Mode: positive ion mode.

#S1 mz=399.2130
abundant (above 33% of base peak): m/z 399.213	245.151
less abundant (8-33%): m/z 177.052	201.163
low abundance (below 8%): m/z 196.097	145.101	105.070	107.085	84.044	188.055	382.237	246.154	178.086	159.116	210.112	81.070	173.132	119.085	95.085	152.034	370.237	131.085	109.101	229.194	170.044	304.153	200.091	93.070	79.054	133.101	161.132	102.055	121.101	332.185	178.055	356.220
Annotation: Likely formula C22H32O5 ([M+Na]+, ion C22H32NaO5+). This scan alone may not settle the call. Observed at 5.7 min.
Peak formulas, by exact mass: 79.054 C6H7+; 81.070 C6H9+; 93.070 C7H9+; 95.085 C7H11+; 105.070 C8H9+; 107.085 C8H11+; 109.101 C8H13+; 119.085 C9H11+; 121.101 C9H13+; 131.085 C10H11+; 133.101 C10H13+; 145.101 C11H13+; 159.116 C12H15+; 161.132 C12H17+; 173.132 C13H17+; 177.052 C8H10NaO3+; 201.163 C15H21+; 229.194 C17H25+; 245.151 C14H22NaO2+; 399.213 precursor

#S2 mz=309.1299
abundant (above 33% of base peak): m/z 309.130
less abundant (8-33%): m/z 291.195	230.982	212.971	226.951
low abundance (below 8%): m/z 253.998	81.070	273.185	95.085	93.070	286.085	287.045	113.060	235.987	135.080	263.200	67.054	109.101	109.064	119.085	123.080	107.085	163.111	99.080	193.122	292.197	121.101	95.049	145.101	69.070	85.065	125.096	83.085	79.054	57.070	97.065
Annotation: Tentative composition C14H22NaO6+. This ion alone may not settle the call. Observed at 5.7 min.

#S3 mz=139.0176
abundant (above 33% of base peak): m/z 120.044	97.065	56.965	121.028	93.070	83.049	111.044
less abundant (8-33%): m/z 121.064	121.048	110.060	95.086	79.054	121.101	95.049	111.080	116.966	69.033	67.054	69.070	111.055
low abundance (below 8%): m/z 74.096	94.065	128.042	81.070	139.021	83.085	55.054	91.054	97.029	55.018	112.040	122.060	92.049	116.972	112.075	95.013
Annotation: Probably not a sample metabolite as such: calcium adduct ion, CaC4H7N2O+. This scan alone may not settle the call. Observed at 5.7 min.

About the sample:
Instrument: Q Exactive
Run type: blank
Method: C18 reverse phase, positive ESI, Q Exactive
Data set: Chemical and Genetic Fungal Diversity
Accession: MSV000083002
